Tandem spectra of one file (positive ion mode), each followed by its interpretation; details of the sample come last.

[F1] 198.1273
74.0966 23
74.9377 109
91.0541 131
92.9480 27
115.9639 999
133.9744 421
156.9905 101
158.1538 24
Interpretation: The ion is C14H16N+. Some main peaks are unassigned, so the spectrum may be mixed. Elutes at 8.2 min.

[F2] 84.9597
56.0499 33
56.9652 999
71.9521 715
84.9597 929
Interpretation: Reads as inorganic or metal-containing ion. Elutes at 11.9 min.

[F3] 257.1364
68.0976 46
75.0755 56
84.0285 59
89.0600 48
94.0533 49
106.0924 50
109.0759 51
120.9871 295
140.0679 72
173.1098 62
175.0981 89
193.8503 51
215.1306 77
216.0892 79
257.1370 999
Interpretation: Formula: undetermined. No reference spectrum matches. Elutes at 11.8 min.

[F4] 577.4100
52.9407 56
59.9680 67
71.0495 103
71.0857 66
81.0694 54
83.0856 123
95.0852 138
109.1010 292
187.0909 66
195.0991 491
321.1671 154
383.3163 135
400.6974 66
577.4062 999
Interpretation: Ion formula probably C32H58NaO7+. Elutes at 9.7 min.
Fragment ions: m/z 71.0495 C4H7O+ | m/z 71.0857 C5H11+ | m/z 81.0694 C6H9+ | m/z 83.0856 C6H11+ | m/z 95.0852 C7H11+ | m/z 109.1010 C8H13+ | m/z 195.0991 C9H16NaO3+ | m/z 321.1671 C16H26NaO5+ | m/z 383.3163 C23H43O4+ | m/z 577.4062 C32H58NaO7+ precursor

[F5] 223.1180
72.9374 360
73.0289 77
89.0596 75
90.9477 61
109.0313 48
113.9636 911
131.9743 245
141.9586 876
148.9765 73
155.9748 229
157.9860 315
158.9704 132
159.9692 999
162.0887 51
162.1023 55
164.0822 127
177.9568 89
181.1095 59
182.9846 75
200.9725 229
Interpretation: Ion formula probably C9H19O6+. Some main peaks are unassigned, so the spectrum may be mixed. Elutes at 9.9 min.

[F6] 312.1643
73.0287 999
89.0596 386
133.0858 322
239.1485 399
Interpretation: Likely formula C12H22O8 ([M+NH4]+, ion C12H26NO8+). Elutes at 9.6 min.
Chance of each structure for C12H22O8 [M+NH4]+: O=COCCOCCOCCOCCOCCOC=O (in silico) (0.18) | other (0.82)
Fragment ions: m/z 73.0287 C3H5O2+ | m/z 89.0596 C4H9O2+ | m/z 133.0858 C6H13O3+ | m/z 239.1485 C10H23O6+

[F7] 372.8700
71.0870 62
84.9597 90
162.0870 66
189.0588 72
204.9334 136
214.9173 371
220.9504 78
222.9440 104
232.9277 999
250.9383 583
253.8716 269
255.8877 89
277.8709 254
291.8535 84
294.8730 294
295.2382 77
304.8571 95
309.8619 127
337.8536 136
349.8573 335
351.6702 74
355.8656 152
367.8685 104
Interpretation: Reads as inorganic or metal-containing ion. Elutes at 12.0 min.

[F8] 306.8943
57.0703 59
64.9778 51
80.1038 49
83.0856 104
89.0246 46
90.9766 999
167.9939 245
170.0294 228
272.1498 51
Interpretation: Formula: undetermined. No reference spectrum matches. Elutes at 10.2 min.

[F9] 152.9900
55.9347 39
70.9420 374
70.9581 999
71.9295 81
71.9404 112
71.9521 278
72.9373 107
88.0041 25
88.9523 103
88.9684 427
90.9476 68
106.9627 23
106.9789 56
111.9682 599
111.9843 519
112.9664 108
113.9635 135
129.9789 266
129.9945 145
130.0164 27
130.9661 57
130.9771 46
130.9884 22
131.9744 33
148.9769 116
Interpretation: Reads as inorganic or metal-containing ion. Elutes at 12.2 min.

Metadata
Source given for the study: food fermentation metagenome
Mass spectrometer: Q Exactive
Preparation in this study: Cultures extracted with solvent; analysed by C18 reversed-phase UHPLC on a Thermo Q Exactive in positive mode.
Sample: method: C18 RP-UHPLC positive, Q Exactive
Dataset: cheese cultures - Jan 2018
